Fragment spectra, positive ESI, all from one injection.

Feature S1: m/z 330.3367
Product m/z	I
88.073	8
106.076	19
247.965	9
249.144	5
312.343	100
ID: Best ion formula, uncertain: C20H44NO2+. Much of the strong signal is not assigned to this ion. Retention 29.9 min.

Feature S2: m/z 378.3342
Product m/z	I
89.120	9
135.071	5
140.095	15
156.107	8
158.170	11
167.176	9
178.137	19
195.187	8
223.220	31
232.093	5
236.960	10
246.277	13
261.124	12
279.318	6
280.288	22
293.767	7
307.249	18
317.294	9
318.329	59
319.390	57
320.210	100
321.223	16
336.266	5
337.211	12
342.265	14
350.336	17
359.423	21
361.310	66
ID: Ion formula C22H45NNaO2+; adduct and structure open. This ion alone may not settle the call. Much of the strong signal is not assigned to this ion. Retention 29.8 min.

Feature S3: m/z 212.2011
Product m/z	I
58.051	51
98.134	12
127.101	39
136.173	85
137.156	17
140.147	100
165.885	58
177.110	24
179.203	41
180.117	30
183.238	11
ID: Best ion formula, uncertain: C13H26NO+. Much of the strong signal is not assigned to this ion. Retention 29.7 min.

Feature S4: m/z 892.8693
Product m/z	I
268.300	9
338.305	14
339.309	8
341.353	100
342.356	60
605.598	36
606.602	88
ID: Best ion formula, uncertain: C57H114NO5+. This scan alone may not settle the call. Much of the strong signal is not assigned to this ion. Retention 29.9 min.

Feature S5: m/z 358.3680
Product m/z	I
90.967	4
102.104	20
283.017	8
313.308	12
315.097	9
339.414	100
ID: Best ion formula, uncertain: C22H48NO2+. Retention 30.1 min.

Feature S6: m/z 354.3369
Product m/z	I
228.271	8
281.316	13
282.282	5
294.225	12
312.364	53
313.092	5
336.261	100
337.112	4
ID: Best ion formula, uncertain: C22H44NO2+. Much of the strong signal is not assigned to this ion. Retention 29.9 min.

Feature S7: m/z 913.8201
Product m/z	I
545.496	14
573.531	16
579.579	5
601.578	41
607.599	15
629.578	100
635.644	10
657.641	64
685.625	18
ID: Ion formula C57H110NaO6+; adduct and structure open. This scan alone may not settle the call. Retention 29.7 min.

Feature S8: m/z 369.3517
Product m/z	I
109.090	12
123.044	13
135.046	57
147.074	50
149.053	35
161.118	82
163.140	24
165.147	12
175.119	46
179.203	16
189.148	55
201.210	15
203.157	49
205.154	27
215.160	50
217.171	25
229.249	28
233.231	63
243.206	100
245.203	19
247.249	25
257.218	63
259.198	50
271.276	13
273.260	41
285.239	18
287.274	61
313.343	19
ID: Ion formula C27H45+; adduct and structure open. This scan alone may not settle the call. Much of the strong signal is not assigned to this ion. Retention 29.7 min.

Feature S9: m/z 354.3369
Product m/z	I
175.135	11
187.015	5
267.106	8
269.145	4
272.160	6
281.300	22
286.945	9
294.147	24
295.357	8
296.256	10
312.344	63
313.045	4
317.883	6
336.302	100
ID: Best ion formula, uncertain: C22H44NO2+. Retention 30.1 min.

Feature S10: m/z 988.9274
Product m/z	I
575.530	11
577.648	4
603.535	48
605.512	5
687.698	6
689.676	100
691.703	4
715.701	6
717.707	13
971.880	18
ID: Ion formula C63H122NO6+; adduct and structure open. Retention 30.1 min.

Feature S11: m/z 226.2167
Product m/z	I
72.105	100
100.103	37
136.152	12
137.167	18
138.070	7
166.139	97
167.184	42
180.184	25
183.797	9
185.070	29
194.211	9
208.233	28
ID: Best ion formula, uncertain: C14H28NO+. This scan alone may not settle the call. Much of the strong signal is not assigned to this ion. Retention 29.8 min.

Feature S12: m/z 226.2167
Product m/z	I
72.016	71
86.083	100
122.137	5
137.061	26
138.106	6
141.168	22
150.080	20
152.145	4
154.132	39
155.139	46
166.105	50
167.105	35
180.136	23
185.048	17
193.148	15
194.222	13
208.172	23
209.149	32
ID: Best ion formula, uncertain: C14H28NO+. This scan alone may not settle the call. Much of the strong signal is not assigned to this ion. Retention 30.1 min.

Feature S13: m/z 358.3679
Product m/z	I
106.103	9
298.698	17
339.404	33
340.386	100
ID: Best ion formula, uncertain: C22H48NO2+. This scan alone may not settle the call. Much of the strong signal is not assigned to this ion. Retention 29.8 min.

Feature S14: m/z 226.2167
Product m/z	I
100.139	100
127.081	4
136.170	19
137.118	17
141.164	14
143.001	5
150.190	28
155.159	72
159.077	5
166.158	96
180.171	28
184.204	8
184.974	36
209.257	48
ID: Best ion formula, uncertain: C14H28NO+. This scan alone may not settle the call. Much of the strong signal is not assigned to this ion. Retention 30.0 min.

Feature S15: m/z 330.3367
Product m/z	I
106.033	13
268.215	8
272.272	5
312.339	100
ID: Best ion formula, uncertain: C20H44NO2+. Much of the strong signal is not assigned to this ion. Retention 29.8 min.

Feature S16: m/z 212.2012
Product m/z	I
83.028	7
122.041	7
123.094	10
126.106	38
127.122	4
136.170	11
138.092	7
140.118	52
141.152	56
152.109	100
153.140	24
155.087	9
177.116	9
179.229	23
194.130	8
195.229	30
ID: Best ion formula, uncertain: C13H26NO+. This scan alone may not settle the call. Much of the strong signal is not assigned to this ion. Retention 30.2 min.

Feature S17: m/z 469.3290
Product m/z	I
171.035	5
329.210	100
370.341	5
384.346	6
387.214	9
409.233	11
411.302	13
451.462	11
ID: Best ion formula, uncertain: C28H46NaO4+. Retention 30.1 min.

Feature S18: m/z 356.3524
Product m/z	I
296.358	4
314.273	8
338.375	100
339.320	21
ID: Best ion formula, uncertain: C22H46NO2+. Much of the strong signal is not assigned to this ion. Retention 29.9 min.

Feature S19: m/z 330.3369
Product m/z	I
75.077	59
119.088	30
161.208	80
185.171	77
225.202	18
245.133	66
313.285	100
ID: Ion C20H44NO2+, likely [M+NH4]+ of C20H40O2; structure open. Much of the strong signal is not assigned to this ion. Retention 30.1 min.

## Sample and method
Organism: Homo sapiens
Mass spectrometer: LTQ Orbitrap Velos
Study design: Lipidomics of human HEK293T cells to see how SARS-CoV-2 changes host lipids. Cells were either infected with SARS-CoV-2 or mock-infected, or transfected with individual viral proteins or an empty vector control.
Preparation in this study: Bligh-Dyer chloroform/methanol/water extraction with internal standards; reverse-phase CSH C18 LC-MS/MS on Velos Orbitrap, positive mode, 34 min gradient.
Run details: strain: HEK293T; material: cells; time: 48 h
Dataset: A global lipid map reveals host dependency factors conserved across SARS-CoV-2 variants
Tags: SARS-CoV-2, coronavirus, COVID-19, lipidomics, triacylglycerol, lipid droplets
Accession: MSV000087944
